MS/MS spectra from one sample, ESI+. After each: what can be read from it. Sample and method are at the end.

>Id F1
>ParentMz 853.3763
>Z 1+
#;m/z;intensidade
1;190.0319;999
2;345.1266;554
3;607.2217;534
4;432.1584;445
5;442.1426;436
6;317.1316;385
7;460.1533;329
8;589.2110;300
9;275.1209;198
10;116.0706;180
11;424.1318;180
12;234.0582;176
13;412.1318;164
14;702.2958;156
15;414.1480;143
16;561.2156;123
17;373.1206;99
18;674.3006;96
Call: Small ions: 116.0706 C5H10NO2+. It comes off at 4.9 min.

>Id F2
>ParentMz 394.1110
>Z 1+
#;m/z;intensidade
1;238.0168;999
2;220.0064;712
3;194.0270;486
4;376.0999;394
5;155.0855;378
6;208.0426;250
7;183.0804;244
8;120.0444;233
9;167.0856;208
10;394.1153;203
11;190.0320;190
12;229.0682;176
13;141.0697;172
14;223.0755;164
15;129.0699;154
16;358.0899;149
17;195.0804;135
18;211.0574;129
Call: Tentative composition C22H20NO4S+. It comes off at 5.2 min.
Peak formulas, by exact mass: m/z 120.0444 C7H6NO+; m/z 129.0699 C10H9+; m/z 141.0697 C11H9+; m/z 155.0855 C12H11+; m/z 167.0856 C13H11+; m/z 183.0804 C13H11O+; m/z 190.0320 C10H8NOS+; m/z 194.0270 C9H8NO2S+; m/z 195.0804 C14H11O+ loss of C8H9NO3S; m/z 208.0426 C10H10NO2S+ loss of C12H10O2; m/z 211.0574 C14H11S+ loss of C8H9NO4; m/z 220.0064 C10H6NO3S+ loss of C12H14O; m/z 223.0755 C15H11O2+ loss of C7H9NO2S; m/z 229.0682 C14H13OS+ loss of C8H7NO3; m/z 238.0168 C10H8NO4S+ loss of C12H12; m/z 358.0899 C22H16NO2S+ loss of 2 H2O; m/z 376.0999 C22H18NO3S+ loss of H2O; m/z 394.1153 C22H20NO4S+ precursor

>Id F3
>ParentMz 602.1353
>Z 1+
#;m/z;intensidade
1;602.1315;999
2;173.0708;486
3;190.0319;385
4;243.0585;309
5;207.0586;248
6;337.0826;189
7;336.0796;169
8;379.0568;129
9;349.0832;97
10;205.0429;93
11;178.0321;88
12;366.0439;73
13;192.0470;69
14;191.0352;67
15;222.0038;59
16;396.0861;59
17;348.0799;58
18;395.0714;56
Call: No annotation. It comes off at 4.9 min.

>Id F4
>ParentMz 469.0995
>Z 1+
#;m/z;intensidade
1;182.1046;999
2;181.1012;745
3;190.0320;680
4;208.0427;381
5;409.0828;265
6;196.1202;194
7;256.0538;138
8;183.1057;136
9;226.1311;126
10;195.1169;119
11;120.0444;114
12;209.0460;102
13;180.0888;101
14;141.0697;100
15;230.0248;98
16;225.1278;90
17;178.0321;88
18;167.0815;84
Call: Tentative composition C22H21N4O4S2+. This ion alone may not settle the call. It comes off at 5.1 min.
Peak formulas, by exact mass: m/z 120.0444 C7H6NO+; m/z 141.0697 C11H9+; m/z 167.0815 C8H11N2O2+; m/z 178.0321 C9H8NOS+; m/z 180.0888 C9H12N2O2+•; m/z 182.1046 C9H14N2O2+•; m/z 190.0320 C10H8NOS+; m/z 208.0427 C10H10NO2S+; m/z 256.0538 C13H10N3OS+

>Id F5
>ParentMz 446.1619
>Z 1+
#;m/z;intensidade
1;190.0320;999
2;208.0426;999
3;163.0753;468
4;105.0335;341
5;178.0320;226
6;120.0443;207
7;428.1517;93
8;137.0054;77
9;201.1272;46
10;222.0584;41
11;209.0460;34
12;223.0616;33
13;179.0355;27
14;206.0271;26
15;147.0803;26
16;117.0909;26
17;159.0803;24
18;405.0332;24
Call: Tentative formulas, best first: C23H28NO6S+, score 0.42; C17H29NNaO11+, score 0.25. It comes off at 5.2 min.

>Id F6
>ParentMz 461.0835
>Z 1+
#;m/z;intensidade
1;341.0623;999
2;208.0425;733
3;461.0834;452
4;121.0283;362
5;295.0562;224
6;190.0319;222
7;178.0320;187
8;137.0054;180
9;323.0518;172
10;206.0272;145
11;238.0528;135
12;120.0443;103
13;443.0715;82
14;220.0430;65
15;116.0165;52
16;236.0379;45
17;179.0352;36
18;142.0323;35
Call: Tentative composition C21H21N2O6S2+. It comes off at 4.9 min.
Peak formulas, by exact mass: m/z 116.0165 C4H6NOS+; m/z 120.0443 C7H6NO+; m/z 121.0283 C7H5O2+; m/z 137.0054 C7H5OS+; m/z 178.0320 C9H8NOS+; m/z 190.0319 C10H8NOS+; m/z 206.0272 C10H8NO2S+; m/z 208.0425 C10H10NO2S+; m/z 220.0430 C11H10NO2S+; m/z 236.0379 C11H10NO3S+; m/z 238.0528 C11H12NO3S+; m/z 295.0562 C13H15N2O2S2+ loss of C8H6O4; m/z 323.0518 C14H15N2O3S2+ loss of C7H6O3; m/z 341.0623 C14H17N2O4S2+ loss of C7H4O2; m/z 443.0715 C21H19N2O5S2+ loss of H2O; m/z 461.0834 C21H21N2O6S2+ precursor

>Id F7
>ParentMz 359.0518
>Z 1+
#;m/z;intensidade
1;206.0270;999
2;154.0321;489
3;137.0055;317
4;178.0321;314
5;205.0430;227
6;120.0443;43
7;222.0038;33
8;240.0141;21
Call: Tentative composition C17H15N2O3S2+. It comes off at 5.2 min.
Peak formulas, by exact mass: m/z 120.0443 C7H6NO+; m/z 137.0055 C7H5OS+; m/z 154.0321 C7H8NOS+; m/z 178.0321 C9H8NOS+ loss of C8H7NO2S; m/z 205.0430 C10H9N2OS+ loss of C7H6O2S; m/z 206.0270 C10H8NO2S+ loss of C7H7NOS

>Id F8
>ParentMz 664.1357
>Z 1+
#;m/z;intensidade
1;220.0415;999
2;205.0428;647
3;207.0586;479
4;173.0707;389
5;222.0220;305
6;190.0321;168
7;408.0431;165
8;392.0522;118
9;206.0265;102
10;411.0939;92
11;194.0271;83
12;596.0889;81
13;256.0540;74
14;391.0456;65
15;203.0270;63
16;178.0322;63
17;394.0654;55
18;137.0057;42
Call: Tentative composition C31H30N5O6S3+. It comes off at 4.8 min.
Peak formulas, by exact mass: m/z 137.0057 C7H5OS+; m/z 173.0707 C10H9N2O+; m/z 178.0322 C9H8NOS+; m/z 190.0321 C10H8NOS+; m/z 194.0271 C9H8NO2S+; m/z 205.0428 C10H9N2OS+; m/z 206.0265 C10H8NO2S+; m/z 207.0586 C10H11N2OS+; m/z 220.0415 C9H8N4OS+•; m/z 222.0220 C10H8NO3S+; m/z 596.0889 C30H22N5O3S3+ loss of CH8O3

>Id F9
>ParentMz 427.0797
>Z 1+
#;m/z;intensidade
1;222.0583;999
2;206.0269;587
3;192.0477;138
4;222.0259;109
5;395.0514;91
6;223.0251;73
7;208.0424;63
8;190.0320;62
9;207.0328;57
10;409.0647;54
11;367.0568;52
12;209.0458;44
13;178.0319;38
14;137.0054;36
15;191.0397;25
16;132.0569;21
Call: Tentative composition C21H19N2O4S2+. This ion alone may not settle the call. It comes off at 4.9 min.
Peak formulas, by exact mass: m/z 190.0320 C10H8NOS+; m/z 192.0477 C10H10NOS+; m/z 206.0269 C10H8NO2S+; m/z 208.0424 C10H10NO2S+; m/z 209.0458 C11H13S2+; m/z 222.0259 C7H12NO3S2+; m/z 222.0583 C11H12NO2S+; m/z 223.0251 C11H11OS2+; m/z 367.0568 C19H15N2O2S2+ loss of C2H4O2; m/z 395.0514 C20H15N2O3S2+ loss of CH4O

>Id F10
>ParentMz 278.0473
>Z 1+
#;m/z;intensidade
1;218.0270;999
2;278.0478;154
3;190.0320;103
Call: Likely formula C13H11NO4S ([M+H]+, ion C13H12NO4S+). It comes off at 4.7 min.
Peak formulas, by exact mass: m/z 190.0320 C10H8NOS+ loss of C3H4O3; m/z 218.0270 C11H8NO2S+ loss of C2H4O2; m/z 278.0478 C13H12NO4S+ precursor

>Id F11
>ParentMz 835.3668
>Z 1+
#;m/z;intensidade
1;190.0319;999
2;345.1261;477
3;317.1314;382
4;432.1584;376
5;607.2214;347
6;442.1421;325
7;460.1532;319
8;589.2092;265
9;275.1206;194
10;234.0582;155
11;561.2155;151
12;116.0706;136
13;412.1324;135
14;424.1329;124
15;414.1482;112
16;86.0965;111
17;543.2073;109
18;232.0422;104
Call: Small ions: 116.0706 C5H10NO2+, 86.0965 C5H12N+. It comes off at 4.9 min.

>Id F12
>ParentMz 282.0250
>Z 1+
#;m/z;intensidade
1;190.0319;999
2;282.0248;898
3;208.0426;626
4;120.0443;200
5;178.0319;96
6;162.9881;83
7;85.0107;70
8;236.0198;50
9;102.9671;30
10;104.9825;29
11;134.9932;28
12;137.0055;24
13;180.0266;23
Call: Likely formula C12H11NO3S2 ([M+H]+, ion C12H12NO3S2+). It comes off at 4.6 min.
Peak formulas, by exact mass: m/z 85.0107 C4H5S+ loss of C8H7NO3S; m/z 120.0443 C7H6NO+ loss of C5H6O2S2; m/z 162.9881 C5H7O2S2+ loss of C7H5NO; m/z 178.0319 C9H8NOS+ loss of C3H4O2S; m/z 190.0319 C10H8NOS+ loss of C2H4O2S; m/z 208.0426 C10H10NO2S+ loss of C2H2OS; m/z 236.0198 C11H10NOS2+ loss of CH2O2; m/z 282.0248 C12H12NO3S2+ precursor

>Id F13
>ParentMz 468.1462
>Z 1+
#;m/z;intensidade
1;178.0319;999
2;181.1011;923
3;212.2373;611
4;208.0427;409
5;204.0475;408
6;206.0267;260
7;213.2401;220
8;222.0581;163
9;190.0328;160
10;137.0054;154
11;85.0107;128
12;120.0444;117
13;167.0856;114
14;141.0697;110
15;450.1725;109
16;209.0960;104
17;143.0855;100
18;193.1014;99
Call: Small ions: 143.0855 C11H11+, 141.0697 C11H9+. Tentative formulas, best first: C17H30N3O8S2+, score 0.13. It comes off at 4.7 min.

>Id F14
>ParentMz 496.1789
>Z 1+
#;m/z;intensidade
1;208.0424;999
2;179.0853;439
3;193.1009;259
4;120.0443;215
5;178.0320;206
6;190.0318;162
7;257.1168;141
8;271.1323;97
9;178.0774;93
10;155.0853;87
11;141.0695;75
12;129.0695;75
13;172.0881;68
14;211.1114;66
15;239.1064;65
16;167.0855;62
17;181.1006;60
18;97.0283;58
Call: Small ions: 155.0853 C12H11+, 141.0695 C11H9+, 129.0695 C10H9+. Tentative formulas, best first: C21H31NNaO11+, score 0.49; C27H30NO6S+, score 0.49. It comes off at 5.1 min.

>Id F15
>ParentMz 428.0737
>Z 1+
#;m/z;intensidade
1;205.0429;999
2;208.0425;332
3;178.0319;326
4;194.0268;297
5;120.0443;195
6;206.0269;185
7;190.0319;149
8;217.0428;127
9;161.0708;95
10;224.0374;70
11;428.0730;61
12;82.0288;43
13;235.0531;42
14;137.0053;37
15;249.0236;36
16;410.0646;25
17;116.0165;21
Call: Likely formula C20H17N3O4S2 ([M+H]+, ion C20H18N3O4S2+). It comes off at 5.1 min.
Peak formulas, by exact mass: m/z 82.0288 C4H4NO+; m/z 120.0443 C7H6NO+; m/z 161.0708 C9H9N2O+; m/z 178.0319 C9H8NOS+; m/z 190.0319 C10H8NOS+; m/z 194.0268 C9H8NO2S+; m/z 205.0429 C10H9N2OS+; m/z 206.0269 C10H8NO2S+; m/z 208.0425 C10H10NO2S+; m/z 217.0428 C11H9N2OS+; m/z 224.0374 C10H10NO3S+; m/z 428.0730 C20H18N3O4S2+ precursor

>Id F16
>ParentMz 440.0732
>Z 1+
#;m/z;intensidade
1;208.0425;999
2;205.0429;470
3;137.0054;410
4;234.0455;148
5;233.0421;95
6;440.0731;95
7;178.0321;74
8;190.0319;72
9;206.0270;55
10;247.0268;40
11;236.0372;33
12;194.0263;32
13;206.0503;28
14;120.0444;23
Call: Tentative formulas, best first: C21H18N3O4S2+, score 0.62. Top candidate: [M+H]+ of C21H17N3O4S2. Assuming C21H18N3O4S2+: fragment formulas: 208.0425 C10H10NO2S+, 206.0270 C10H8NO2S+, 205.0429 C10H9N2OS+, 190.0319 C10H8NOS+, 178.0321 C9H8NOS+, 137.0054 C7H5OS+. It comes off at 4.9 min.

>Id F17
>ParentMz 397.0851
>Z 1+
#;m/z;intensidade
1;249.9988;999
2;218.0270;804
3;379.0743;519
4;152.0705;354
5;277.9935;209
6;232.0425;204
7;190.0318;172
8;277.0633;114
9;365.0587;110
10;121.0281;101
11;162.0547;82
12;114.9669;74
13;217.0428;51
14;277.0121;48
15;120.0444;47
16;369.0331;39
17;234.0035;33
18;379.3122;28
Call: Mass differences fit H2O to 379.0743, CH4O to 365.0587. Tentative formulas, best first: C14H18N2NaO10+, score 0.86; C12H21N4O7S2+, score 0.13. Top candidate: [M+Na]+ of C14H18N2O10. Assuming C14H18N2NaO10+: fragment formulas: 379.0743 C14H16N2NaO9+, 365.0587 C13H14N2NaO9+, 277.0633 C7H14N2NaO8+, 232.0425 C6H11NNaO7+, 218.0270 C5H9NNaO7+, 217.0428 C5H10N2NaO6+, 190.0318 C4H9NNaO6+, 162.0547 C9H8NO2+, 152.0705 C8H10NO2+, 121.0281 C7H5O2+, 120.0444 C7H6NO+. It comes off at 4.9 min.

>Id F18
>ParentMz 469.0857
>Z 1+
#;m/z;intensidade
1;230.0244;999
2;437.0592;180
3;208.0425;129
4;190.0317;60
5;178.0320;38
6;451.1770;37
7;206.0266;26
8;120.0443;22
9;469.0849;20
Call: Likely formula C21H22N2O5S2 ([M+Na]+, ion C21H22N2NaO5S2+). This ion alone may not settle the call. It comes off at 5.0 min.
Peak formulas, by exact mass: m/z 190.0317 C10H8NOS+; m/z 208.0425 C10H10NO2S+; m/z 437.0592 C20H18N2NaO4S2+ loss of CH4O; m/z 469.0849 C21H22N2NaO5S2+ precursor

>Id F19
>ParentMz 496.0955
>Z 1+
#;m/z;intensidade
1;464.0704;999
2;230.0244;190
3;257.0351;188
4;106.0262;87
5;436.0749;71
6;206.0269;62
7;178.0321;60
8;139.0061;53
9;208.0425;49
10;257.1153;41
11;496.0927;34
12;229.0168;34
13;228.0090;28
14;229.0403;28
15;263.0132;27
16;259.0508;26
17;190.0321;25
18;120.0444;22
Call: Likely formula C22H23N3O5S2 ([M+Na]+, ion C22H23N3NaO5S2+). This ion alone may not settle the call. It comes off at 4.8 min.
Peak formulas, by exact mass: m/z 106.0262 C4H5NNaO+; m/z 139.0061 C3H7O4S+; m/z 178.0321 C9H8NOS+; m/z 208.0425 C10H10NO2S+; m/z 436.0749 C20H19N3NaO3S2+ loss of C2H4O2; m/z 464.0704 C21H19N3NaO4S2+ loss of CH4O; m/z 496.0927 C22H23N3NaO5S2+ precursor

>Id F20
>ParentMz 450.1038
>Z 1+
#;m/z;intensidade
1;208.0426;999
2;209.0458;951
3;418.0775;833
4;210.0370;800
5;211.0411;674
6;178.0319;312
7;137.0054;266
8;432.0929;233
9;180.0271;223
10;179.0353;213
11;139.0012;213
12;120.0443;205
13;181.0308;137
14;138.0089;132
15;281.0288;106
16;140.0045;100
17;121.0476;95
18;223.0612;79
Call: Mass differences fit H2O to 432.0929, CH4O to 418.0775. It comes off at 5.0 min.

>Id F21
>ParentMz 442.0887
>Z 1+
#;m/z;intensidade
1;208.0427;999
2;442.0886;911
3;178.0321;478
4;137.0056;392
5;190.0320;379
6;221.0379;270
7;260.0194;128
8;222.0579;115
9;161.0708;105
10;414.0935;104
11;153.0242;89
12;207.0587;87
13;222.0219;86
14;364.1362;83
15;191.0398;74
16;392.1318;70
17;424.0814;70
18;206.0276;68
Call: Tentative composition C21H20N3O4S2+. It comes off at 4.8 min.
Peak formulas, by exact mass: m/z 137.0056 C7H5OS+; m/z 161.0708 C9H9N2O+; m/z 178.0321 C9H8NOS+; m/z 190.0320 C10H8NOS+; m/z 206.0276 C10H8NO2S+; m/z 207.0587 C10H11N2OS+; m/z 208.0427 C10H10NO2S+; m/z 222.0219 C10H8NO3S+; m/z 222.0579 C11H12NO2S+; m/z 260.0194 C13H10NOS2+ loss of C8H10N2O3; m/z 414.0935 C20H20N3O3S2+ loss of CO; m/z 442.0886 C21H20N3O4S2+ precursor

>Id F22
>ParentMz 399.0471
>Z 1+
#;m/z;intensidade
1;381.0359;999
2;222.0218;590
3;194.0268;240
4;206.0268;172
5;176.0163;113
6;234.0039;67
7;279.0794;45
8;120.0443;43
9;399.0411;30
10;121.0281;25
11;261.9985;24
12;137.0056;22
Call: Tentative composition C19H15N2O4S2+. It comes off at 5.1 min.
Peak formulas, by exact mass: m/z 120.0443 C7H6NO+; m/z 176.0163 C9H6NOS+; m/z 194.0268 C9H8NO2S+; m/z 206.0268 C10H8NO2S+ loss of C9H7NO2S; m/z 222.0218 C10H8NO3S+ loss of C9H7NOS; m/z 234.0039 C11H8NOS2+ loss of C8H7NO3; m/z 381.0359 C19H13N2O3S2+ loss of H2O

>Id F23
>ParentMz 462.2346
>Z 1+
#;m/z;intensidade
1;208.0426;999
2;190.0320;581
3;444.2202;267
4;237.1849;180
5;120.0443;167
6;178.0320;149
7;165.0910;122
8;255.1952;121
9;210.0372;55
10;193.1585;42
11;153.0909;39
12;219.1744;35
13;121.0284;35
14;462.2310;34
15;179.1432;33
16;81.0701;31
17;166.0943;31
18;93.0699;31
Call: Tentative composition C21H36NO10+. The call may need more than this one scan. It comes off at 5.2 min.

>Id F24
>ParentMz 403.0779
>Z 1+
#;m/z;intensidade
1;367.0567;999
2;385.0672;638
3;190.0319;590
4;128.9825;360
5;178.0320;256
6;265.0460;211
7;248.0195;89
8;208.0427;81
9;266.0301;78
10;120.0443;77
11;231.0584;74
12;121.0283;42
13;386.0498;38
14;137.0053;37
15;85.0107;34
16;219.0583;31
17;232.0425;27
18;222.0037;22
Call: Mass differences fit H2O to 385.0672, 2 H2O to 367.0567. Tentative formulas, best first: C19H19N2O4S2+, score 0.59. Top candidate: [M+H]+ of C19H18N2O4S2. Assuming C19H19N2O4S2+: assigned ions: 385.0672 C19H17N2O3S2+, 367.0567 C19H15N2O2S2+, 266.0301 C12H12NO2S2+, 265.0460 C12H13N2OS2+, 248.0195 C12H10NOS2+, 231.0584 C12H11N2OS+, 208.0427 C10H10NO2S+, 190.0319 C10H8NOS+, 178.0320 C9H8NOS+, 128.9825 C5H5S2+, 121.0283 C7H5O2+, 120.0443 C7H6NO+. It comes off at 4.9 min.

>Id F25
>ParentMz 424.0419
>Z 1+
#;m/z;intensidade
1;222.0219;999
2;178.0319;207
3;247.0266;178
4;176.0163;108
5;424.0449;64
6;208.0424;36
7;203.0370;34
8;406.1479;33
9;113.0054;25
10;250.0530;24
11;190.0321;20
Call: Tentative formulas, best first: C20H14N3O4S2+, score 0.19. It comes off at 4.9 min.

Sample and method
Source: Pseudomonas
Acquired on: Q Exactive
Study design: Bioactivity-guided fractionation of a crude Pseudomonas extract. The extract was separated by solid-phase extraction steps and numbered fractions, which were analysed by LC-MS/MS.
Fraction: 3
Project: Fractions Pseudomonas
Accession: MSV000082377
